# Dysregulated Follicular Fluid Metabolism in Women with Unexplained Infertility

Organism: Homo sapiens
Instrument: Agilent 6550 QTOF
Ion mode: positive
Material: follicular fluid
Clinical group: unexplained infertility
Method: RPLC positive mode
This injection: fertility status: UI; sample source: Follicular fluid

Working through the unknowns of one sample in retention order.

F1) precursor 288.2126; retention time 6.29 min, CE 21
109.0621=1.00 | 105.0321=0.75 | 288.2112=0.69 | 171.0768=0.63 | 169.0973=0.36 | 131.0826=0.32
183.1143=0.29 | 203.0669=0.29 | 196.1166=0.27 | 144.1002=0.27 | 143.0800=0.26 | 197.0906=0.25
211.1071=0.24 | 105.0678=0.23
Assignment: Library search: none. No formula scored well.

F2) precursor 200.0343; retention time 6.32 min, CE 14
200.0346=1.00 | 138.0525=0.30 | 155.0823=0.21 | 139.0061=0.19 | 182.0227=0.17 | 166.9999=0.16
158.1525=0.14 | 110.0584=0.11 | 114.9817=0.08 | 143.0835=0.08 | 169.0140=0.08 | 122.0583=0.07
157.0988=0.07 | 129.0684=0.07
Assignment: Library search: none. No formula scored well. Mass differences fit H2O to 182.0227.

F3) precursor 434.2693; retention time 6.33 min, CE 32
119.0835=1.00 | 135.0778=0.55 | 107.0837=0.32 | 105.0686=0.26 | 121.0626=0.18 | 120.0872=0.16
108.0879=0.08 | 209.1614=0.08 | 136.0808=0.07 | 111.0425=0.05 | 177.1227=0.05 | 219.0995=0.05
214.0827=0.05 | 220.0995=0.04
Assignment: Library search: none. No formula scored well. Low-mass fragments fit 107.0837 C8H11+, 105.0686 C8H9+.

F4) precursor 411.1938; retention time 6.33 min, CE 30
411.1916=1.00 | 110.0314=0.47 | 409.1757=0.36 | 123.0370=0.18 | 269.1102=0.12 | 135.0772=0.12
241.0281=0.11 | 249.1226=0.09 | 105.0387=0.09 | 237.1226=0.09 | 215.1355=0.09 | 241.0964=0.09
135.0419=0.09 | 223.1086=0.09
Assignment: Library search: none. No formula scored well.

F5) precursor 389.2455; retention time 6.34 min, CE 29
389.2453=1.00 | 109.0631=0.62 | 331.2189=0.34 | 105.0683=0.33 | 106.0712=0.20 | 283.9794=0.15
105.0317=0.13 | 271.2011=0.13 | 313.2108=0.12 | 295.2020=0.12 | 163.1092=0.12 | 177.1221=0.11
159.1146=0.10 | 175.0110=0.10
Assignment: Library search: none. No formula scored well. Low-mass fragments fit 159.1146 C12H15+, 105.0683 C8H9+.

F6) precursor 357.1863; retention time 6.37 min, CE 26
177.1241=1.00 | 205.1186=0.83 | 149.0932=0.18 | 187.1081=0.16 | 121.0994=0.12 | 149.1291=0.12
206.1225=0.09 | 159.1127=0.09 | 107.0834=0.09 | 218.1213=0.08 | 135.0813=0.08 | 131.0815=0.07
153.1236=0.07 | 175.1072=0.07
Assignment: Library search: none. Formula candidates: C16H30NaO7+ (70% of fragment height). Mass differences fit C6H12O6 to 177.1241. Low-mass fragments fit 121.0994 C9H13+.

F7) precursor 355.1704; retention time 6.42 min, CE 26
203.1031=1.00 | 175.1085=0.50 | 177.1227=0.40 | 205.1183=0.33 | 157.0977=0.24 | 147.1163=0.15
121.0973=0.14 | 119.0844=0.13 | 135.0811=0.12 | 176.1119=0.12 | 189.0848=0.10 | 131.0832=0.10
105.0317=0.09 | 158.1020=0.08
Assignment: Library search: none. Formula candidates: C16H28NaO7+ (67% of fragment height). Mass differences fit C6H12O6 to 175.1085. Low-mass fragments fit 147.1163 C11H15+, 119.0844 C9H11+.

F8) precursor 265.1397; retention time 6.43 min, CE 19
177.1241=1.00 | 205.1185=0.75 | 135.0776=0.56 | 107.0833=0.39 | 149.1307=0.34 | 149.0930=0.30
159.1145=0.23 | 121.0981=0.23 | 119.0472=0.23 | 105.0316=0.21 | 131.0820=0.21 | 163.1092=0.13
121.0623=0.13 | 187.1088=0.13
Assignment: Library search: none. No formula scored well. Mass differences fit C2H4O2 to 205.1185. Low-mass fragments fit 149.1307 C11H17+.

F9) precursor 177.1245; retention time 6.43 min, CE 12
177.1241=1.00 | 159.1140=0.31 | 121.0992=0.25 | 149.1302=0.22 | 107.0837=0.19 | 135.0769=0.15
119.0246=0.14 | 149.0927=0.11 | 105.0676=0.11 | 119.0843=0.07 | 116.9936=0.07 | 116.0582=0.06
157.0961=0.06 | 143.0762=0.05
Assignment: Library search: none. No formula scored well. Mass differences fit H2O to 159.1140, CO to 149.1302, C2H4 to 149.0927, C3H6 to 135.0769. Low-mass fragments fit 121.0992 C9H13+, 119.0843 C9H11+, 107.0837 C8H11+.

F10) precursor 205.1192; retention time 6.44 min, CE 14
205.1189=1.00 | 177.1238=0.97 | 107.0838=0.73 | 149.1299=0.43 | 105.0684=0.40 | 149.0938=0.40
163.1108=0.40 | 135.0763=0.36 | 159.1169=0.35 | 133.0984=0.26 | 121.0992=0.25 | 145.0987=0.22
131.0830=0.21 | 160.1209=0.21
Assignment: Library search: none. No formula scored well. Mass differences fit CO to 177.1238, C2H4O2 to 145.0987. Low-mass fragments fit 163.1108 C11H15O+, 107.0838 C8H11+, 105.0684 C8H9+.

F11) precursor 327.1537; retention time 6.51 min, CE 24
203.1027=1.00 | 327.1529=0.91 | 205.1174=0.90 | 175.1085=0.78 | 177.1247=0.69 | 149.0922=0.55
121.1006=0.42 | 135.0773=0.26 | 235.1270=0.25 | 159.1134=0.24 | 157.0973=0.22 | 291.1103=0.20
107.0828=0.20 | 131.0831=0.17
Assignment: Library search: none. Formula candidates: C18H24NaO4+ (73% of fragment height). Low-mass fragments fit 121.1006 C9H13+.

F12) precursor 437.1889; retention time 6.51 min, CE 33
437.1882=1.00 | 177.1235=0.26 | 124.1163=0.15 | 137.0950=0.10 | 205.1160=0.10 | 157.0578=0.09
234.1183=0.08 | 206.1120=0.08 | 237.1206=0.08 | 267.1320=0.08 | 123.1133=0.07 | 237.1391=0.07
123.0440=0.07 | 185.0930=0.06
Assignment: Best ion formula, uncertain: C24H30NaO6+. Another ion of the same compound would help confirm this.

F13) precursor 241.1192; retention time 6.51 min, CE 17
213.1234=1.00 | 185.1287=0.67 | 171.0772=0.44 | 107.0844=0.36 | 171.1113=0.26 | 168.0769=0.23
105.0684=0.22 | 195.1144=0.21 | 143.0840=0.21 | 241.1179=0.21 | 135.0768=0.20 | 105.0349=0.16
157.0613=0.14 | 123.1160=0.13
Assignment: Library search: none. No formula scored well. Mass differences fit CO to 213.1234, CH2O2 to 195.1144. Low-mass fragments fit 143.0840 C11H11+, 123.1160 C9H15+, 107.0844 C8H11+, 105.0684 C8H9+.

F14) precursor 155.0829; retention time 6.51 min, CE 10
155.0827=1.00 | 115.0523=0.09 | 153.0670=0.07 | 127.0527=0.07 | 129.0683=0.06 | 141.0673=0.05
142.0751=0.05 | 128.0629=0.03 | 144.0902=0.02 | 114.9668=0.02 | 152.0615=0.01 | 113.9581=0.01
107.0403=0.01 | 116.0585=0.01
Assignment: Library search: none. No formula scored well. Mass differences fit C2H4 to 127.0527. Low-mass fragments fit 129.0683 C10H9+, 127.0527 C10H7+.

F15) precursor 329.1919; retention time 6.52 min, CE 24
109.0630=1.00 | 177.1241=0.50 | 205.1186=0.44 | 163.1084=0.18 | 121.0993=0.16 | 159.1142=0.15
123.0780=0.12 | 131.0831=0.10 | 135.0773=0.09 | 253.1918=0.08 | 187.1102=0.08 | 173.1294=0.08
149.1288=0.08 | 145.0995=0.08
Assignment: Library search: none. No formula scored well. Low-mass fragments fit 145.0995 C11H13+, 121.0993 C9H13+.
